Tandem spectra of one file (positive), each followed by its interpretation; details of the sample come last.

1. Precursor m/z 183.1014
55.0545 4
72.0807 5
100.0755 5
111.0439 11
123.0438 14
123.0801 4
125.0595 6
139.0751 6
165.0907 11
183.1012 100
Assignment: C10H15O3+; most likely C10H14O3 as [M+H]+. No structure assigned. It comes off at 246 s.
Peak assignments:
183.1012 C10H15O3+ precursor
165.0907 C10H13O2+ (H2O lost)
139.0751 C8H11O2+ (C2H4O lost)
125.0595 C7H9O2+ (C3H6O lost)
123.0801 C8H11O+ (C2H4O2 lost)
123.0438 C7H7O2+ (C3H8O lost)
111.0439 C6H7O2+ (C4H8O lost)
55.0545 C4H7+ (C6H8O3 lost)

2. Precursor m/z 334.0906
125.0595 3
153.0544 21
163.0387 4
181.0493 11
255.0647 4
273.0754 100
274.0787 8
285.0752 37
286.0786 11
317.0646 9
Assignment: Likely calcium adduct ion: CaC16H22O3S+. It comes off at 247 s.

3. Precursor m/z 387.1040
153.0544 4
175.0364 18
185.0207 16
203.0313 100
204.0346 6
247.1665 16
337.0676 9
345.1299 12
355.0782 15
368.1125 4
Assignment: Tentative composition C18H20NaO8+. This scan alone may not settle the call. It comes off at 248 s.
Peak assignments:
355.0782 C17H16NaO7+ (CH4O lost)
203.0313 C9H8NaO4+ (C9H12O4 lost)
185.0207 C9H6NaO3+
175.0364 C8H8NaO3+

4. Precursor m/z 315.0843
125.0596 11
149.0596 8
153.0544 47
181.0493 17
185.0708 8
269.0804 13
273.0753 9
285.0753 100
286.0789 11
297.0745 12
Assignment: Tentative composition C17H15O6+. May be an in-source fragment. It comes off at 248 s.
Peak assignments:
297.0745 C17H13O5+ (H2O lost)
285.0753 C16H13O5+ (CH2O lost)
273.0753 C15H13O5+ (C2H2O lost)
269.0804 C16H13O4+ (CH2O2 lost)
181.0493 C9H9O4+ (C8H6O2 lost)
153.0544 C8H9O3+ (C9H6O3 lost)
149.0596 C9H9O2+ (C8H6O4 lost)
125.0596 C7H9O2+ (C10H6O4 lost)

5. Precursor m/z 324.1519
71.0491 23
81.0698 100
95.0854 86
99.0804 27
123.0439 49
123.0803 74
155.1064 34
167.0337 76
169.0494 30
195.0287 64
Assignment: Tentative composition C17H23O6+. What was isolated is the M+1 isotope of that ion. It comes off at 249 s.

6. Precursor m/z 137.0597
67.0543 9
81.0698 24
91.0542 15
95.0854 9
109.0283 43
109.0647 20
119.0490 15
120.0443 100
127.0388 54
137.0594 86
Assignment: Ion formula C8H9O2+; adduct and structure open. It comes off at 249 s.

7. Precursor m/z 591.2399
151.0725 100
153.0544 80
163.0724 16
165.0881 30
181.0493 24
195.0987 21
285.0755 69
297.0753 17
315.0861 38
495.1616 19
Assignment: Fragments with one fitting formula: 153.0544 C8H9O3+. It comes off at 250 s.

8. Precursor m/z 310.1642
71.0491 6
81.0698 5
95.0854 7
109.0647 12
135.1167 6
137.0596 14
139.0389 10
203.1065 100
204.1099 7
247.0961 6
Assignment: C16H24NO5+; most likely C16H20O5 as [M+NH4]+. No structure assigned. It comes off at 250 s.
Peak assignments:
247.0961 C14H15O4+ (C2H9NO lost)
203.1065 C13H15O2+ (C3H9NO3 lost)
139.0389 C7H7O3+ (C9H17NO2 lost)
137.0596 C8H9O2+ (C8H15NO3 lost)
135.1167 C10H15+ (C6H9NO5 lost)
109.0647 C7H9O+
95.0854 C7H11+
81.0698 C6H9+
71.0491 C4H7O+

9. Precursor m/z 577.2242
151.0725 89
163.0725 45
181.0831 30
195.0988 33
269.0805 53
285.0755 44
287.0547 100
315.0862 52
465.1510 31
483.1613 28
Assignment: Ranked ion formulas (unconfirmed): C27H38NaO12+ (92% of fragment height). It comes off at 253 s.

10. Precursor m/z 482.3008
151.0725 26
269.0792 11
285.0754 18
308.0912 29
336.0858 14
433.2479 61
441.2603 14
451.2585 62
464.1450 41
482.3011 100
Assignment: Losses from the precursor: CH5N to 451.2585. It comes off at 254 s.

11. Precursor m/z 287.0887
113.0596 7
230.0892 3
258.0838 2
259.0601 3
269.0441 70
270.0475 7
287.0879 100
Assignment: Ion formula C14H16NaO5+; adduct and structure open. This ion alone may not settle the call. It comes off at 255 s.

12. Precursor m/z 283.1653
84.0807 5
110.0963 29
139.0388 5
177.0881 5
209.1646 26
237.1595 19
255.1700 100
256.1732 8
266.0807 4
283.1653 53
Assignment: C14H23N2O4+; most likely C14H22N2O4 as [M+H]+. No structure assigned. Class: Carboxylic acids and derivatives. It comes off at 255 s.
Peak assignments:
283.1653 C14H23N2O4+ precursor
255.1700 C13H23N2O3+ (CO lost)
237.1595 C13H21N2O2+ (CH2O2 lost)
209.1646 C12H21N2O+ (C2H2O3 lost)
139.0388 C7H7O3+ (C7H16N2O lost)
110.0963 C7H12N+ (C7H11NO4 lost)
84.0807 C5H10N+ (C9H13NO4 lost)

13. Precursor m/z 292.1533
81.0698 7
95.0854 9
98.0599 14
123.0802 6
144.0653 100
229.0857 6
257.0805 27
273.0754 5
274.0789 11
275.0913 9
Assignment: Tentative composition C16H22NO4+. This scan alone may not settle the call. It comes off at 255 s.
Peak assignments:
229.0857 C14H13O3+ (C2H9NO lost)
144.0653 C6H10NO3+ (C10H12O lost)
123.0802 C8H11O+ (C8H11NO3 lost)
98.0599 C5H8NO+ (C11H14O3 lost)
95.0854 C7H11+ (C9H11NO4 lost)
81.0698 C6H9+

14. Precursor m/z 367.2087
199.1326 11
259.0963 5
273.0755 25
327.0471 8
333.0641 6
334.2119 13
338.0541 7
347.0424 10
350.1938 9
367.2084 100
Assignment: Ion formula C18H32NaO6+; adduct and structure open. This scan alone may not settle the call. It comes off at 257 s.

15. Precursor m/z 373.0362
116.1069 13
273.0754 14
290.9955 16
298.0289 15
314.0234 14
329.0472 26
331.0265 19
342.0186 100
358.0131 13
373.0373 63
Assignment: Losses from the precursor: C2H2O to 331.0265, CO2 to 329.0472. Ranked ion formulas (unconfirmed): C10H17N2O9S2+ (74% of fragment height). If right, neutral C10H16N2O9S2, [M+H]+. If C10H17N2O9S2+: fragment formulas: 331.0265 C8H15N2O8S2+, 329.0472 C9H17N2O7S2+, 290.9955 C5H11N2O8S2+, 273.0754 C7H17N2O7S+, 116.1069 C6H14NO+. It comes off at 257 s.

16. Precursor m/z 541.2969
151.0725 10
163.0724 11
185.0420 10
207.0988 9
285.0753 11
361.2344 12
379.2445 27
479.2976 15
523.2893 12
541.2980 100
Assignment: Losses from the precursor: C6H10O5 to 379.2445, C6H12O6 to 361.2344. It comes off at 258 s.

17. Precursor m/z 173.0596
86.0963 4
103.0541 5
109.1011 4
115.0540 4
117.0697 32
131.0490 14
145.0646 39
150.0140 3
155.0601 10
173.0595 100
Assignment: Losses from the precursor: CO to 145.0646, C2H2O to 131.0490. Fragments with one fitting formula: 117.0697 C9H9+, 115.0540 C9H7+, 103.0541 C8H7+. It comes off at 258 s.

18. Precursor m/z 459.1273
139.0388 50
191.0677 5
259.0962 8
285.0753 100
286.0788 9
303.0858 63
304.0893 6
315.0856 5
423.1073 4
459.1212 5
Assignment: Tentative composition C23H23O10+. It comes off at 259 s.
Peak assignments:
315.0856 C17H15O6+ (C6H8O4 lost)
303.0858 C16H15O6+ (C7H8O4 lost)
285.0753 C16H13O5+ (C7H10O5 lost)
259.0962 C15H15O4+
139.0388 C7H7O3+

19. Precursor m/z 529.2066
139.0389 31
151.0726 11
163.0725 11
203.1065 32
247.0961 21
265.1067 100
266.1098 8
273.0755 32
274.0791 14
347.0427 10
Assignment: C28H33O10+; most likely C14H16O5 as [2M+H]+. No structure assigned. This ion alone may not settle the call. It comes off at 259 s.
Peak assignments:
273.0755 C15H13O5+
265.1067 C14H17O5+
247.0961 C14H15O4+
203.1065 C13H15O2+
139.0389 C7H7O3+

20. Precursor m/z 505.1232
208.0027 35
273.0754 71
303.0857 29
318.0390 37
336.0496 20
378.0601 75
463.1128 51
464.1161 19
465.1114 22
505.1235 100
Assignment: Losses from the precursor: C2H2O to 463.1128. It comes off at 259 s.

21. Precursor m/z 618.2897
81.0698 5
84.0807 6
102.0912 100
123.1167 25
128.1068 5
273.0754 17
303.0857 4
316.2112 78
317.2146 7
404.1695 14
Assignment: Ranked ion formulas (unconfirmed): C32H44NO11+ (89% of fragment height). If C32H44NO11+: fragments: 404.1695 C21H26NO7+, 316.2112 C16H30NO5+, 303.0857 C16H15O6+, 273.0754 C15H13O5+, 123.1167 C9H15+, 81.0698 C6H9+. It comes off at 260 s.

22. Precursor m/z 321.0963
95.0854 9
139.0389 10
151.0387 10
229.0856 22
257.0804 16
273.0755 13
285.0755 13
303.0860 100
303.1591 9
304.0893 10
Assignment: C16H17O7+; most likely C16H16O7 as [M+H]+. No structure assigned. This scan alone may not settle the call. It comes off at 263 s.
Chance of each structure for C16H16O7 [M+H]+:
Rhytidchromone A, COc1cc(O)c2c(=O)cc(C)oc2c1C1CC(OC)C(=O)O1, p=13%
other, p=87%
Peak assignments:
303.0860 C16H15O6+ (H2O lost)
285.0755 C16H13O5+ (2 H2O lost)
273.0755 C15H13O5+ (CH4O2 lost)
257.0804 C15H13O4+ (CH2O2 + H2O lost)
229.0856 C14H13O3+ (C2H4O4 lost)
151.0387 C8H7O3+ (C8H10O4 lost)
139.0389 C7H7O3+ (C9H10O4 lost)
95.0854 C7H11+

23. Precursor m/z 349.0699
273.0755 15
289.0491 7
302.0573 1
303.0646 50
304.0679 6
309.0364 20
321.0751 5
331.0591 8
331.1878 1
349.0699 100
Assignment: C20H13O6+; most likely C20H12O6 as [M+H]+. No structure assigned. It comes off at 265 s.
Chance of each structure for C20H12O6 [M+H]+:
O=c1ccc2c3c4c(c(O)cc3c3ccc(O)c1c3-2)C(O)C1OC1C=4O, p=7%
Daldinone B, O=C1C(O)c2c(O)cc3c(c2C2OC12)-c1ccc(O)c2c(O)ccc-3c12, p=3%
other, p=90%
Peak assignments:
349.0699 C20H13O6+ precursor
331.0591 C20H11O5+ (H2O lost)
321.0751 C19H13O5+ (CO lost)
303.0646 C19H11O4+ (CH2O2 lost)

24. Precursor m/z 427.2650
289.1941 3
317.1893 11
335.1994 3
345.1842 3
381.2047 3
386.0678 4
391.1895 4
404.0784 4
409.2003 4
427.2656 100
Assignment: No confident match or formula. It comes off at 266 s.

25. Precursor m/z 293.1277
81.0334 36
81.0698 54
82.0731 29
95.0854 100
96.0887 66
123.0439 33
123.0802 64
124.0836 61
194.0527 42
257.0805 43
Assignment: Fragments with one fitting formula: 123.0802 C8H11O+, 123.0439 C7H7O2+, 95.0854 C7H11+, 81.0698 C6H9+, 81.0334 C5H5O+. It comes off at 266 s.

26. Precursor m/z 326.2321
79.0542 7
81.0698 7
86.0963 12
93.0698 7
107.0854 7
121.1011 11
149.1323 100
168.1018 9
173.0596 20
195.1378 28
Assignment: C18H32NO4+; most likely C18H31NO4 as [M+H]+. No structure assigned. It comes off at 266 s.
Chance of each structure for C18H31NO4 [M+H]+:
N-<9,10-dihydrojasmonoyl>-(S)-isoleucine, CCCCCC1C(=O)CCC1CC(=O)NC(C(=O)O)C(C)CC, p=19%
other, p=81%
Peak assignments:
195.1378 C12H19O2+ (C6H13NO2 lost)
173.0596 C11H9O2+ (C7H23NO2 lost)
168.1018 C9H14NO2+ (C9H18O2 lost)
149.1323 C11H17+ (C7H15NO4 lost)
107.0854 C8H11+
93.0698 C7H9+
86.0963 C5H12N+
81.0698 C6H9+
79.0542 C6H7+

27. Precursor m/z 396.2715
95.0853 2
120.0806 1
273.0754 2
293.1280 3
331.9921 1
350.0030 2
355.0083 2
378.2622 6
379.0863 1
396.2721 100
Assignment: Tentative composition C20H39NNaO5+. It comes off at 267 s.
Peak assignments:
396.2721 C20H39NNaO5+ precursor
378.2622 C20H37NNaO4+ (H2O lost)
120.0806 C8H10N+
95.0853 C7H11+

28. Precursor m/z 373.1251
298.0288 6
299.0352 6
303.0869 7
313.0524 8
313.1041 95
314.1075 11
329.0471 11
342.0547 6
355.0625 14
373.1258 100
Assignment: C18H22NaO7+; most likely C18H22O7 as [M+Na]+. No structure assigned. It comes off at 268 s.
Peak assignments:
373.1258 C18H22NaO7+ precursor
313.1041 C16H18NaO5+ (C2H4O2 lost)
303.0869 C16H15O6+ (C2H7NaO lost)

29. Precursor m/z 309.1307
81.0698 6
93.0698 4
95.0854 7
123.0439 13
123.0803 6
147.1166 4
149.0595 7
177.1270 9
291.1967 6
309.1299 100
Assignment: Tentative composition C14H22NaO6+. This scan alone may not settle the call. It comes off at 268 s.
Peak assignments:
309.1299 C14H22NaO6+ precursor
177.1270 C12H17O+ (C2H5NaO5 lost)
149.0595 C9H9O2+ (C5H13NaO4 lost)
147.1166 C11H15+ (C3H7NaO6 lost)
123.0803 C8H11O+ (C6H11NaO5 lost)
123.0439 C7H7O2+ (C7H15NaO4 lost)
95.0854 C7H11+
93.0698 C7H9+
81.0698 C6H9+

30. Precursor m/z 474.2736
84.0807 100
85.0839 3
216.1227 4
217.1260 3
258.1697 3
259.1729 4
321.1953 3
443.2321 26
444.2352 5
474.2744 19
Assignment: Tentative composition C29H36N3O3+. It comes off at 269 s.
Peak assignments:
474.2744 C29H36N3O3+ precursor
443.2321 C28H31N2O3+ (CH5N lost)
84.0807 C5H10N+

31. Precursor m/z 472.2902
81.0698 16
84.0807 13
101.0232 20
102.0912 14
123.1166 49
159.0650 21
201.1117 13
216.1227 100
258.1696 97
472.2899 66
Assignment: Tentative composition C24H42NO8+. This scan alone may not settle the call. It comes off at 269 s.
Peak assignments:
472.2899 C24H42NO8+ precursor
258.1696 C13H24NO4+
216.1227 C10H18NO4+
201.1117 C10H17O4+
159.0650 C7H11O4+
123.1166 C9H15+
102.0912 C5H12NO+
101.0232 C4H5O3+
84.0807 C5H10N+
81.0698 C6H9+

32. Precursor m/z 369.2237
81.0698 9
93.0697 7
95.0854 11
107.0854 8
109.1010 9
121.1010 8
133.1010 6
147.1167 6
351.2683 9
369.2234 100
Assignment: Tentative composition C18H34NaO6+. This scan alone may not settle the call. It comes off at 270 s.
Chance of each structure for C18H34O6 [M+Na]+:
Phloionic acid, O=C(O)CCCCCCCC(O)C(O)CCCCCCCC(=O)O, p=15%
other, p=85%
Peak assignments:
369.2234 C18H34NaO6+ precursor
147.1167 C11H15+
133.1010 C10H13+
109.1010 C8H13+
107.0854 C8H11+
95.0854 C7H11+
93.0697 C7H9+
81.0698 C6H9+

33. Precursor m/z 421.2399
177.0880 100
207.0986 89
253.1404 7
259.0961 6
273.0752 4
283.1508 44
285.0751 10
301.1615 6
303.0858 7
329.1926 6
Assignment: [M+H]+ of C16H32N6O7, probably COCOCN(COC)c1nc(N(COC)COC)nc(N(COC)COC)n1. It comes off at 271 s.
Chance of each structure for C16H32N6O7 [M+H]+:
COCOCN(COC)c1nc(N(COC)COC)nc(N(COC)COC)n1, p=75%
other, p=25%
Peak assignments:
329.1926 C13H25N6O4+ (C3H8O3 lost)
301.1615 C11H21N6O4+ (C5H12O3 lost)
207.0986 C8H11N6O+
177.0880 C7H9N6+

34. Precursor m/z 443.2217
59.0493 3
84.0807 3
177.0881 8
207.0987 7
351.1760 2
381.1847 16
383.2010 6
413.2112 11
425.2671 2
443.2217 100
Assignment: [M+Na]+ of C16H32N6O7; a weak lead is COCOCN(COC)c1nc(N(COC)COC)nc(N(COC)COC)n1 or something close to it. It comes off at 271 s.
Chance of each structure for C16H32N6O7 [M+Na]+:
COCOCN(COC)c1nc(N(COC)COC)nc(N(COC)COC)n1, p=27%
COCN(COC)c1nc(N(COC)COC)nc(N(COC)COCCO)n1 (in silico), p=12%
other, p=61%
Peak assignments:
443.2217 C16H32N6NaO7+ precursor
413.2112 C15H30N6NaO6+ (CH2O lost)
383.2010 C14H28N6NaO5+ (C2H4O2 lost)
381.1847 C14H26N6NaO5+ (C2H6O2 lost)
84.0807 C5H10N+
59.0493 C3H7O+

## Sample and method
Source: Alternaria
MS platform: Q Exactive
This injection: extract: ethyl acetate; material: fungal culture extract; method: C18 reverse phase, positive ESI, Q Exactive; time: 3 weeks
Study: Chemical and Genetic Fungal Diversity
